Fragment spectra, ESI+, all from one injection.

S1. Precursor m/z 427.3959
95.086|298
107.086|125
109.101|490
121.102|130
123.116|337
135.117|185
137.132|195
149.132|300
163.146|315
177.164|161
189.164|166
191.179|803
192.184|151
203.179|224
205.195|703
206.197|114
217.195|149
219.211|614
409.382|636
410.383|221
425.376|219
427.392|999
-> Tentative composition C30H51O+. This scan alone may not settle the call. Confidence 0.89. RT = 985 s.
Peaks: m/z 95.086 C7H11+; m/z 107.086 C8H11+; m/z 109.101 C8H13+; m/z 137.132 C10H17+; m/z 177.164 C13H21+; m/z 189.164 C14H21+; m/z 205.195 C15H25+; m/z 217.195 C16H25+; m/z 219.211 C16H27+; m/z 409.382 C30H49+ (H2O lost); m/z 427.392 C30H51O+ (precursor)

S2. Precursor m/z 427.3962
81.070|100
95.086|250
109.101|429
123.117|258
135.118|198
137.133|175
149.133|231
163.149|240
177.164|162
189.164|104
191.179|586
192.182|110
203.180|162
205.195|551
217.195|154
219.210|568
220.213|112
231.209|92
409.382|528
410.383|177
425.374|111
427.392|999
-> The ion is C30H51O+. This scan alone may not settle the call. Confidence 0.92. RT = 986 s.
Peaks: m/z 81.070 C6H9+; m/z 95.086 C7H11+; m/z 109.101 C8H13+; m/z 137.133 C10H17+; m/z 177.164 C13H21+; m/z 189.164 C14H21+; m/z 205.195 C15H25+; m/z 217.195 C16H25+; m/z 219.210 C16H27+; m/z 231.209 C17H27+; m/z 409.382 C30H49+ (H2O lost); m/z 427.392 C30H51O+ (precursor)

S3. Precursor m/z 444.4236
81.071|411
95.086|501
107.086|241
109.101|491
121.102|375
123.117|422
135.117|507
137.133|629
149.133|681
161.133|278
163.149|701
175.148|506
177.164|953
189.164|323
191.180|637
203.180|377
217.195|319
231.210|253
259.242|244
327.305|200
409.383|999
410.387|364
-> Ion C30H54NO+, likely [M+NH4]+ of C30H50O; structure open. Class: Prenol lipids. Confidence 0.87. RT = 987 s.
Peaks: m/z 81.071 C6H9+; m/z 95.086 C7H11+; m/z 107.086 C8H11+; m/z 109.101 C8H13+; m/z 137.133 C10H17+; m/z 161.133 C12H17+; m/z 175.148 C13H19+; m/z 177.164 C13H21+; m/z 189.164 C14H21+; m/z 217.195 C16H25+; m/z 231.210 C17H27+; m/z 259.242 C19H31+; m/z 327.305 C24H39+; m/z 409.383 C30H49+ (H2O + NH3 lost)

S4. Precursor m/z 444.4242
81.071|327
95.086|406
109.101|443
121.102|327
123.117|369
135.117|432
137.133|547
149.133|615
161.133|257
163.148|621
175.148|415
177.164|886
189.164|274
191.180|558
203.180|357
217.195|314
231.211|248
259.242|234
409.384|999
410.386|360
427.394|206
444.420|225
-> Ion C30H54NO+, likely [M+NH4]+ of C30H50O; structure open. Class: Prenol lipids. Confidence 0.87. RT = 987 s.
Peaks: m/z 81.071 C6H9+; m/z 95.086 C7H11+; m/z 109.101 C8H13+; m/z 137.133 C10H17+; m/z 161.133 C12H17+; m/z 175.148 C13H19+; m/z 177.164 C13H21+; m/z 189.164 C14H21+; m/z 217.195 C16H25+; m/z 231.211 C17H27+; m/z 259.242 C19H31+; m/z 409.384 C30H49+ (H2O + NH3 lost); m/z 427.394 C30H51O+ (NH3 lost); m/z 444.420 C30H54NO+ (precursor)

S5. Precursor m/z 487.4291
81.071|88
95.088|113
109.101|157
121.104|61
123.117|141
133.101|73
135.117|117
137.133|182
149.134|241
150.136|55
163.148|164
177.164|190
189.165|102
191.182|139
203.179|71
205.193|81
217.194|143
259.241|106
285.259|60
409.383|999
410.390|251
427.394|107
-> Precursor loses C6H6 to 409.383. Fragments with one fitting formula: 137.133 C10H17+, 81.071 C6H9+. Tentative formulas, best first: C36H55+ (score 0.37, explains 84%); C31H55N2O2+ (score 0.08, explains 88%). RT = 987 s

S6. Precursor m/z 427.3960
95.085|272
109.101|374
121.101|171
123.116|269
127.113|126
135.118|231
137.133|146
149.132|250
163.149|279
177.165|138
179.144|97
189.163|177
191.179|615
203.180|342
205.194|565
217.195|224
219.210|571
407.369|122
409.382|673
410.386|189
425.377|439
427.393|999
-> The ion is C30H51O+. This scan alone may not settle the call. Confidence 0.98. RT = 989 s.
Peaks: m/z 95.085 C7H11+; m/z 109.101 C8H13+; m/z 127.113 C8H15O+; m/z 137.133 C10H17+; m/z 177.165 C13H21+; m/z 179.144 C12H19O+; m/z 189.163 C14H21+; m/z 205.194 C15H25+; m/z 217.195 C16H25+; m/z 219.210 C16H27+; m/z 409.382 C30H49+ (H2O lost); m/z 427.393 C30H51O+ (precursor)

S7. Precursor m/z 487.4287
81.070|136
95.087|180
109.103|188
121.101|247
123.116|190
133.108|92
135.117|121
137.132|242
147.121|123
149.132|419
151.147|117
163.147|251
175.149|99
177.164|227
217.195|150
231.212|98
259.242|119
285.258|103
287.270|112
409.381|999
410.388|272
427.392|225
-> Precursor loses C6H6 to 409.381. Fragments with one fitting formula: 109.103 C8H13+, 95.087 C7H11+. Tentative formulas, best first: C31H55N2O2+ (score 0.18, explains 96%). RT = 989 s

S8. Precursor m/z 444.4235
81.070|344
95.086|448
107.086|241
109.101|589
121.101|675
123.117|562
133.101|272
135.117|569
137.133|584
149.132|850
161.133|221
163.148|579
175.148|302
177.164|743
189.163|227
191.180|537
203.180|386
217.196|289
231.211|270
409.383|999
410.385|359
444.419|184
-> Ion C30H54NO+, likely [M+NH4]+ of C30H50O; structure open. Confidence 0.87. RT = 989 s.
Peaks: m/z 81.070 C6H9+; m/z 95.086 C7H11+; m/z 107.086 C8H11+; m/z 109.101 C8H13+; m/z 133.101 C10H13+; m/z 137.133 C10H17+; m/z 161.133 C12H17+; m/z 175.148 C13H19+; m/z 177.164 C13H21+; m/z 189.163 C14H21+; m/z 217.196 C16H25+; m/z 231.211 C17H27+; m/z 409.383 C30H49+ (H2O + NH3 lost); m/z 444.419 C30H54NO+ (precursor)

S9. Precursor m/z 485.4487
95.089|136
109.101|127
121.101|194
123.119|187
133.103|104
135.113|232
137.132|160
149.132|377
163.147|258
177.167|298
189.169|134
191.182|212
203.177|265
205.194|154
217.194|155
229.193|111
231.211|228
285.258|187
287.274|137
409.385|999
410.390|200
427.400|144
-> Tentative composition C32H57N2O+. Another ion of the same compound would help confirm this. Confidence 0.87. RT = 990 s.
Peaks: m/z 109.101 C8H13+; m/z 133.103 C10H13+; m/z 137.132 C10H17+; m/z 205.194 C15H25+; m/z 217.194 C16H25+; m/z 229.193 C17H25+; m/z 231.211 C17H27+; m/z 285.258 C21H33+; m/z 287.274 C21H35+; m/z 409.385 C30H49+ (C2H8N2O lost); m/z 427.400 C29H51N2+ (C3H6O lost)

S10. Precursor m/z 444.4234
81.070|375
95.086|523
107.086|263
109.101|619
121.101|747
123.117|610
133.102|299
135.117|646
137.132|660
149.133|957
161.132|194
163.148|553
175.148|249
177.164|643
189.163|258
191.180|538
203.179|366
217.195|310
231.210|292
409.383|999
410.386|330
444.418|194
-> Ion C30H54NO+, likely [M+NH4]+ of C30H50O; structure open. Class: Prenol lipids. Confidence 0.86. RT = 990 s.
Peaks: m/z 81.070 C6H9+; m/z 95.086 C7H11+; m/z 107.086 C8H11+; m/z 109.101 C8H13+; m/z 133.102 C10H13+; m/z 137.132 C10H17+; m/z 161.132 C12H17+; m/z 175.148 C13H19+; m/z 177.164 C13H21+; m/z 189.163 C14H21+; m/z 217.195 C16H25+; m/z 231.210 C17H27+; m/z 409.383 C30H49+ (H2O + NH3 lost); m/z 444.418 C30H54NO+ (precursor)

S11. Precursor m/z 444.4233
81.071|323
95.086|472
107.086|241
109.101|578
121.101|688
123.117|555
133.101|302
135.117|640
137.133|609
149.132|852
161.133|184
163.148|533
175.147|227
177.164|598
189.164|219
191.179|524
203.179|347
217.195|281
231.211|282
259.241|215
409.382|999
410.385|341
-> Ion C30H54NO+, likely [M+NH4]+ of C30H50O; structure open. Class: Prenol lipids. Confidence 0.86. RT = 991 s.
Peaks: m/z 81.071 C6H9+; m/z 95.086 C7H11+; m/z 107.086 C8H11+; m/z 109.101 C8H13+; m/z 133.101 C10H13+; m/z 137.133 C10H17+; m/z 161.133 C12H17+; m/z 175.147 C13H19+; m/z 177.164 C13H21+; m/z 189.164 C14H21+; m/z 217.195 C16H25+; m/z 231.211 C17H27+; m/z 259.241 C19H31+; m/z 409.382 C30H49+ (H2O + NH3 lost)

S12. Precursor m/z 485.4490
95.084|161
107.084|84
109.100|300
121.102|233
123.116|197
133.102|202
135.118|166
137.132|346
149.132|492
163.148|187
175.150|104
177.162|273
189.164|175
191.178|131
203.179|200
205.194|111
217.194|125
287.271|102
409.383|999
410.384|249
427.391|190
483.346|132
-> Tentative composition C32H57N2O+. Another ion of the same compound would help confirm this. Confidence 0.85. RT = 991 s.
Peaks: m/z 95.084 C7H11+; m/z 107.084 C8H11+; m/z 109.100 C8H13+; m/z 133.102 C10H13+; m/z 137.132 C10H17+; m/z 175.150 C13H19+; m/z 177.162 C13H21+; m/z 189.164 C14H21+; m/z 205.194 C15H25+; m/z 217.194 C16H25+; m/z 287.271 C21H35+; m/z 409.383 C30H49+ (C2H8N2O lost); m/z 427.391 C30H51O+ (C2H6N2 lost)

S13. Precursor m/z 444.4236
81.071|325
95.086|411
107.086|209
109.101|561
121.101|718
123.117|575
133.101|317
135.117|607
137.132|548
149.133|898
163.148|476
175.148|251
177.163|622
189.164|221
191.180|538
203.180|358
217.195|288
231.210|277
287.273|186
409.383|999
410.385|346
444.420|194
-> Ion C30H54NO+, likely [M+NH4]+ of C30H50O; structure open. Confidence 0.86. RT = 991 s.
Peaks: m/z 81.071 C6H9+; m/z 95.086 C7H11+; m/z 107.086 C8H11+; m/z 109.101 C8H13+; m/z 133.101 C10H13+; m/z 137.132 C10H17+; m/z 175.148 C13H19+; m/z 177.163 C13H21+; m/z 189.164 C14H21+; m/z 217.195 C16H25+; m/z 231.210 C17H27+; m/z 287.273 C21H35+; m/z 409.383 C30H49+ (H2O + NH3 lost); m/z 444.420 C30H54NO+ (precursor)

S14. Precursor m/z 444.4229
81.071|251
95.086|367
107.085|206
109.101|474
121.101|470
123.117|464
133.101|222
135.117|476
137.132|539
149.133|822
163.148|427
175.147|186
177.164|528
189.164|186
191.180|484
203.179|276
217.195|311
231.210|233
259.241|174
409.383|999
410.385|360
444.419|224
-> Ion C30H54NO+, likely [M+NH4]+ of C30H50O; structure open. Class: Prenol lipids. Confidence 0.87. RT = 992 s.
Peaks: m/z 81.071 C6H9+; m/z 95.086 C7H11+; m/z 107.085 C8H11+; m/z 109.101 C8H13+; m/z 133.101 C10H13+; m/z 137.132 C10H17+; m/z 175.147 C13H19+; m/z 177.164 C13H21+; m/z 189.164 C14H21+; m/z 217.195 C16H25+; m/z 231.210 C17H27+; m/z 259.241 C19H31+; m/z 409.383 C30H49+ (H2O + NH3 lost); m/z 444.419 C30H54NO+ (precursor)

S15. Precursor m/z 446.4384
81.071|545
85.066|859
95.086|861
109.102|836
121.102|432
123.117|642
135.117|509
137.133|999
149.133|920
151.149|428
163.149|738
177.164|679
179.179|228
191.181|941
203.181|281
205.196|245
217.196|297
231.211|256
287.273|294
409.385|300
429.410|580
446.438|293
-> Ion C30H56NO+, likely [M+NH4]+ of C30H52O; structure open. This scan alone may not settle the call. Confidence 0.81. RT = 995 s.
Peaks: m/z 81.071 C6H9+; m/z 85.066 C5H9O+; m/z 95.086 C7H11+; m/z 109.102 C8H13+; m/z 137.133 C10H17+; m/z 151.149 C11H19+; m/z 177.164 C13H21+; m/z 179.179 C13H23+; m/z 205.196 C15H25+; m/z 217.196 C16H25+; m/z 231.211 C17H27+; m/z 287.273 C21H35+; m/z 429.410 C30H53O+ (NH3 lost); m/z 446.438 C30H56NO+ (precursor)

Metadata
Organism: Euphorbia platyclada
Instrument: Maxis II q-TOF
Preparation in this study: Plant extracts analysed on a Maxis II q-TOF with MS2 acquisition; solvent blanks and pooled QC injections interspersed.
Material: stem
Dataset: Various plant parts
